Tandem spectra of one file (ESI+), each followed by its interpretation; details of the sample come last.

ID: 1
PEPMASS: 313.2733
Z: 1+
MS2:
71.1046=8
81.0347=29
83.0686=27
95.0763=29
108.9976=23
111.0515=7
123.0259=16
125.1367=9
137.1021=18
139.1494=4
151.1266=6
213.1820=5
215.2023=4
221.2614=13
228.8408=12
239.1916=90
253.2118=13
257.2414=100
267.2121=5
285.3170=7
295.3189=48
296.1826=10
Tentative composition C19H37O3+. RT = 69.5 min

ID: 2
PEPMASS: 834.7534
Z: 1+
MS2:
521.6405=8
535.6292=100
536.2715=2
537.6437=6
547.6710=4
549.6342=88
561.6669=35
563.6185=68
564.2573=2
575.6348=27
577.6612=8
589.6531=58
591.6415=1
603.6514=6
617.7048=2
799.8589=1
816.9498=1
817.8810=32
The ion is C52H100NO6+. This scan alone may not settle the call. RT = 70.0 min

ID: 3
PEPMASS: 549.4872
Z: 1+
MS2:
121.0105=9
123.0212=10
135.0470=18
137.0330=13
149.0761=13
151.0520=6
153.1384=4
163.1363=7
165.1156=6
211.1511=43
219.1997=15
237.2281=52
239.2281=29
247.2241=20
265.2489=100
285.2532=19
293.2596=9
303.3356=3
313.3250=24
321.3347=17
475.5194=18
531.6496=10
The ion is C35H65O4+. This scan alone may not settle the call. RT = 69.6 min

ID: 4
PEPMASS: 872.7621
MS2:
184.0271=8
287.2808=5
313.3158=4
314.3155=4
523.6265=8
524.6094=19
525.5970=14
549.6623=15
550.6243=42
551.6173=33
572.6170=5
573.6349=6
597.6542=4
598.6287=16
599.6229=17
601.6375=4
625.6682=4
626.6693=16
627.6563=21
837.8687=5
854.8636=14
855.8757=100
Tentative composition C55H100NO6+. The selected precursor is its M+2 isotope peak. RT = 69.6 min

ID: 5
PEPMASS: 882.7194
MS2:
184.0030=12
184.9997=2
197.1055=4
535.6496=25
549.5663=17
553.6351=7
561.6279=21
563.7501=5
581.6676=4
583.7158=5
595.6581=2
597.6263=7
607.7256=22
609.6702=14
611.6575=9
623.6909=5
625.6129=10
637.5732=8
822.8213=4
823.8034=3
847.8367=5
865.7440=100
Tentative composition C50H100NNaO7P+. The selected precursor is its M+2 isotope peak. RT = 69.3 min

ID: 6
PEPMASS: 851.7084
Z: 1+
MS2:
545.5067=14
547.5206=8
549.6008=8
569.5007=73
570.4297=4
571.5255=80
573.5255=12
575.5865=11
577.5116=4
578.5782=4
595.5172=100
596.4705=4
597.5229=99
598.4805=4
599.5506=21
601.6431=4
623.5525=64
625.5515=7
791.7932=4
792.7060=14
Tentative composition C53H96NaO6+. This scan alone may not settle the call. RT = 69.9 min

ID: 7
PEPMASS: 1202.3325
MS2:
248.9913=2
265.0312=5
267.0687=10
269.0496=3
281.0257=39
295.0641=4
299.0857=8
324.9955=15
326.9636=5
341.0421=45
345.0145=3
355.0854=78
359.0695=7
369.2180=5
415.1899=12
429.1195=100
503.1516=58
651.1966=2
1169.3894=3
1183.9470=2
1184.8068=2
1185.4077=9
Likely siloxane background ion. This scan alone may not settle the call. (p = 0.93). RT = 69.5 min

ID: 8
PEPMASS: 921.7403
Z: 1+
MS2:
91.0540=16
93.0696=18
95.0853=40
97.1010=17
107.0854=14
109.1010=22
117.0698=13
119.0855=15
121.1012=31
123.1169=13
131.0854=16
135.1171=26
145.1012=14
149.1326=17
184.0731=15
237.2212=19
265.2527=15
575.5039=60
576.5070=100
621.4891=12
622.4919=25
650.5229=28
Fragments with one fitting formula: 149.1326 C11H17+, 145.1012 C11H13+, 135.1171 C10H15+, 131.0854 C10H11+, 123.1169 C9H15+, 121.1012 C9H13+, 119.0855 C9H11+, 117.0698 C9H9+, 109.1010 C8H13+, 107.0854 C8H11+, 97.1010 C7H13+, 95.0853 C7H11+, 93.0696 C7H9+, 91.0540 C7H7+. Commonly read as 91.0540 (benzyl or tropylium), though other structures fit. No confident formula. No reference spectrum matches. RT = 69.3 min

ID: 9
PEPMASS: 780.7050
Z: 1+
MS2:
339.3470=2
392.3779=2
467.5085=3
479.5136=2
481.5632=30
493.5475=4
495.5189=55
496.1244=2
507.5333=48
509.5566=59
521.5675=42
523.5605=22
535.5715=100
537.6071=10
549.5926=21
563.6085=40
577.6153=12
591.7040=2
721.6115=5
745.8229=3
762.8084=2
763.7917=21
The ion is C48H94NO6+. This scan alone may not settle the call. RT = 69.1 min

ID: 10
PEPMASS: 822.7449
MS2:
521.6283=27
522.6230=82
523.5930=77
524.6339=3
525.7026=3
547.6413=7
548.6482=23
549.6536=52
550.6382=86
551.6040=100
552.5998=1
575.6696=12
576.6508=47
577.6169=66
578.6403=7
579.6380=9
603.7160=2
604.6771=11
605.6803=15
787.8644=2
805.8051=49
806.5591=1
Tentative composition C51H98NO6+. The selected precursor is its M+2 isotope peak. RT = 69.6 min

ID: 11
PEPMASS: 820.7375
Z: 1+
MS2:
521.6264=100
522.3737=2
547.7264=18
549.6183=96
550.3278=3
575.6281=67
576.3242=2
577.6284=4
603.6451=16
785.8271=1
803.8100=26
Tentative composition C51H98NO6+. This scan alone may not settle the call. RT = 69.6 min

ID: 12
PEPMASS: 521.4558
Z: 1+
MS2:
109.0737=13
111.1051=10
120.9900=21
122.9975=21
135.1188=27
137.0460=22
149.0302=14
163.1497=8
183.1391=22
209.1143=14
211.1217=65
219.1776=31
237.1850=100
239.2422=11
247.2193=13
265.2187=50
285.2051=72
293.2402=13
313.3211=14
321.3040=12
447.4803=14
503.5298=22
The ion is C33H61O4+. RT = 69.7 min

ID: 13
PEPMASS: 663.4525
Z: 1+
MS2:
439.2032=16 [C26H32O4P+]
495.2657=100 [C30H40O4P+]
551.3287=59 [C34H48O4P+]
607.3911=15 [C38H56O4P+ loss of C4H8]
[M+H]+ of C42H63O4P; probably Tris(2,4-di-tert-butylphenyl)phosphate, CC(C)(C)c1ccc(OP(=O)(Oc2ccc(C(C)(C)C)cc2C(C)(C)C)Oc2ccc(C(C)(C)C)cc2C(C)(C)C)c(C(C)(C)C)c1 or a near isomer. (p = 0.75). RT = 69.2 min.
Ranked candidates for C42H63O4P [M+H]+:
Tris(2,4-di-tert-butylphenyl)phosphate, CC(C)(C)c1ccc(OP(=O)(Oc2ccc(C(C)(C)C)cc2C(C)(C)C)Oc2ccc(C(C)(C)C)cc2C(C)(C)C)c(C(C)(C)C)c1 0.40
tris(3,5-ditert-butylphenyl) phosphate, CC(C)(C)c1cc(OP(=O)(Oc2cc(C(C)(C)C)cc(C(C)(C)C)c2)Oc2cc(C(C)(C)C)cc(C(C)(C)C)c2)cc(C(C)(C)C)c1 0.04
not listed 0.56

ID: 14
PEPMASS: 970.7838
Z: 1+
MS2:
269.1394=1
293.1861=3
295.2345=2
311.1923=4
313.2464=5
339.2799=8
367.3655=1
369.2880=1
385.3384=1
387.3791=1
623.5566=16 [C46H71+]
625.5662=100
627.5858=5 [C46H75+]
649.5825=24
651.5368=1
671.5311=6
697.5516=13
885.7323=5 [C59H97O5+ loss of C4H7NO]
935.8494=3
953.7703=43
Tentative composition C63H104NO6+. This scan alone may not settle the call. (p = 0.73). RT = 69.4 min

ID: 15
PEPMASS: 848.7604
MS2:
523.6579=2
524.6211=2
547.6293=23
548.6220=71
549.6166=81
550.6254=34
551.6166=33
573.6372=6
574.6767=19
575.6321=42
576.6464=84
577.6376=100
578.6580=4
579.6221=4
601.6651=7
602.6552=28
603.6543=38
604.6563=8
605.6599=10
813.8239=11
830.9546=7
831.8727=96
The ion is C53H100NO6+. The selected precursor is its M+2 isotope peak. RT = 69.8 min

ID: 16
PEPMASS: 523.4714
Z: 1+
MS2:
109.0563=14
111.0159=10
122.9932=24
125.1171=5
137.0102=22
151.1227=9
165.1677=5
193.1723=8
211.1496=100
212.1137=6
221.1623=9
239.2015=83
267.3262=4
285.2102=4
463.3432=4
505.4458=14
The ion is C33H63O4+. This scan alone may not settle the call. RT = 69.6 min

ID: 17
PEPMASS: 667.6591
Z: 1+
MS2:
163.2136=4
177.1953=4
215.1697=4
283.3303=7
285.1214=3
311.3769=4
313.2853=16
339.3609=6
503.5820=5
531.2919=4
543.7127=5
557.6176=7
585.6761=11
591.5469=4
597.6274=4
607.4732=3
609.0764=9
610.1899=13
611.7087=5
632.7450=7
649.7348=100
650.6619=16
Tentative composition C43H87O4+. This scan alone may not settle the call. RT = 69.3 min

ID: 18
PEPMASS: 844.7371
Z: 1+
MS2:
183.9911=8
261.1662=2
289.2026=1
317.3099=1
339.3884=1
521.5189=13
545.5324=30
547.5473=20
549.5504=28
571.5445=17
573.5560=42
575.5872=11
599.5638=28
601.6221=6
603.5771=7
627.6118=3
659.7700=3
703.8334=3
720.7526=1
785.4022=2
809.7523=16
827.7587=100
Tentative composition C53H98NO6+. RT = 69.1 min

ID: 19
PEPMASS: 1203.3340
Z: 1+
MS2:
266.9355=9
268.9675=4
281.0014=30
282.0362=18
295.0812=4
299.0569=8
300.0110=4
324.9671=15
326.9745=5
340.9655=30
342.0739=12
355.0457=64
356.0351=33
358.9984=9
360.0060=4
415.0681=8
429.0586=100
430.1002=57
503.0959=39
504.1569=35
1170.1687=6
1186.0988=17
Likely siloxane background ion. This scan alone may not settle the call. (p = 0.93). RT = 69.5 min

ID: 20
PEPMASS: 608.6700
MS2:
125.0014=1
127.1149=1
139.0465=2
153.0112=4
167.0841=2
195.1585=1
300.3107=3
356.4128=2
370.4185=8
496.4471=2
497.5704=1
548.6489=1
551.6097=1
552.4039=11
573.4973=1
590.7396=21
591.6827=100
Likely inorganic or metal-containing ion. (p = 0.80). RT = 69.2 min

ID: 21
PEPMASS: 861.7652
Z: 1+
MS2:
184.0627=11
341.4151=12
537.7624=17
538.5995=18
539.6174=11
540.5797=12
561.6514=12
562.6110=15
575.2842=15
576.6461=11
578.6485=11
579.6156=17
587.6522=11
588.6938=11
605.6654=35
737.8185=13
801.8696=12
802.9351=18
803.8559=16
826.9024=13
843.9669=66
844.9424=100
Tentative composition C53H101N2O6+. Another ion of the same compound would help confirm this. RT = 69.8 min

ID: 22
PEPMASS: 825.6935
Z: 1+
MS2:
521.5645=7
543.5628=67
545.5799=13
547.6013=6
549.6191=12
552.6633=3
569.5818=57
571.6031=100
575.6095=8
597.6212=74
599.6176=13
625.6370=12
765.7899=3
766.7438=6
Tentative composition C51H94NaO6+. This scan alone may not settle the call. RT = 69.7 min

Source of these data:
Source: Homo sapiens
Acquired on: LTQ Orbitrap Velos
Time: 3 hours
Material: Calu-3 2B4 cells
Treatment: MERS-CoV expressing RFP infection
Method: lipidomics, positive mode
Data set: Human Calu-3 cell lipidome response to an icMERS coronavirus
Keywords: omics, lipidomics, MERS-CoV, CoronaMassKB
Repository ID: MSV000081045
